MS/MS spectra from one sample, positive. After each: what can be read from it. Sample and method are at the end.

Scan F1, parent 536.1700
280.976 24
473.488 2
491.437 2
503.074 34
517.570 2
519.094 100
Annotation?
Likely siloxane background ion. This scan alone may not settle the call. Retention time: 1950 s.

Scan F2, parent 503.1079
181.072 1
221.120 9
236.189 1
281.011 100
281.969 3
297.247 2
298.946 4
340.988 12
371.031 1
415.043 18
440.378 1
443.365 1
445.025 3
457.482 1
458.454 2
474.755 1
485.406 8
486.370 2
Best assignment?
Likely siloxane background ion. This scan alone may not settle the call. Retention time: 1951 s.

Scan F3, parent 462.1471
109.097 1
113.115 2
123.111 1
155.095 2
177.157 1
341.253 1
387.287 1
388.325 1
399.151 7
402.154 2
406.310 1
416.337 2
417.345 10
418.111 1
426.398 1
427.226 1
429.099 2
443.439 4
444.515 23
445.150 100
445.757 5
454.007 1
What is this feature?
Likely siloxane background ion. This scan alone may not settle the call. Retention time: 1960 s.

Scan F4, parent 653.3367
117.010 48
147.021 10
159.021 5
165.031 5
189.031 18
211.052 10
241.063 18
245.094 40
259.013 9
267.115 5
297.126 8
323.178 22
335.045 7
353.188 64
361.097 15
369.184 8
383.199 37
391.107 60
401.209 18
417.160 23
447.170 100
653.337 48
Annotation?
Ion formula probably C34H55O8P2+. Retention time: 1969 s.
Peak assignments: 653.337 C34H55O8P2+ precursor; 447.170 C20H33O7P2+; 417.160 C19H31O6P2+; 391.107 C16H25O7P2+; 383.199 C20H32O5P+; 369.184 C19H30O5P+; 361.097 C15H23O6P2+; 353.188 C19H30O4P+; 335.045 C12H17O7P2+; 323.178 C18H28O3P+; 297.126 C15H22O4P+; 267.115 C14H20O3P+; 259.013 C6H13O7P2+; 245.094 C11H18O4P+; 241.063 C11H14O4P+; 211.052 C10H12O3P+; 189.031 C7H10O4P+; 165.031 C5H10O4P+; 159.021 C6H8O3P+; 147.021 C5H8O3P+

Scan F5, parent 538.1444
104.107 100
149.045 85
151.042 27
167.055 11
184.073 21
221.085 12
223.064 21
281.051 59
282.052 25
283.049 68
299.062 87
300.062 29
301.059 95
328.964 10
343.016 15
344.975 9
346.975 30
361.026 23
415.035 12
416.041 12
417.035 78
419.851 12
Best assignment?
By mass alone: 149.045 C5H9O5+, 104.107 C5H14NO+. Commonly read as 104.107 (choline), though other structures fit. Retention time: 1978 s.

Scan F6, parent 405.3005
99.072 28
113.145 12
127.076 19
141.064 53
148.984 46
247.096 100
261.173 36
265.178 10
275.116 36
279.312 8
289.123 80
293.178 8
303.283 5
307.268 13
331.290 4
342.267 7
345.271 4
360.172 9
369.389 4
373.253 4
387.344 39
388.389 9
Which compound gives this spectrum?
Ion formula probably C25H41O4+. This scan alone may not settle the call. Much of the strong signal is not assigned to this ion. Retention time: 1982 s.

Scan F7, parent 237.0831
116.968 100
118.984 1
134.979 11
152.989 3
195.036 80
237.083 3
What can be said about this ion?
Reads as calcium adduct ion (CaC8H21O3S+). Retention time: 1988 s.

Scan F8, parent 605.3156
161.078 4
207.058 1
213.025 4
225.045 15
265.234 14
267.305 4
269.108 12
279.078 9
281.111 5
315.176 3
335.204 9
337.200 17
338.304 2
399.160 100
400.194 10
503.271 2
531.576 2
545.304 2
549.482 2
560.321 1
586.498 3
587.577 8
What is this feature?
Ion formula probably C33H51O6P2+. This scan alone may not settle the call. Retention time: 1998 s.

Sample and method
Source: Mus musculus
MS platform: LTQ Orbitrap Velos
Study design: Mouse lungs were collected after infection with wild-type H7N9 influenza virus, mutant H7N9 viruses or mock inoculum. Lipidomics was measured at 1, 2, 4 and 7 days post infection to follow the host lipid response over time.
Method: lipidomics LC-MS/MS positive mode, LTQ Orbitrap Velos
Material: lung
Time: 1 days
Dataset: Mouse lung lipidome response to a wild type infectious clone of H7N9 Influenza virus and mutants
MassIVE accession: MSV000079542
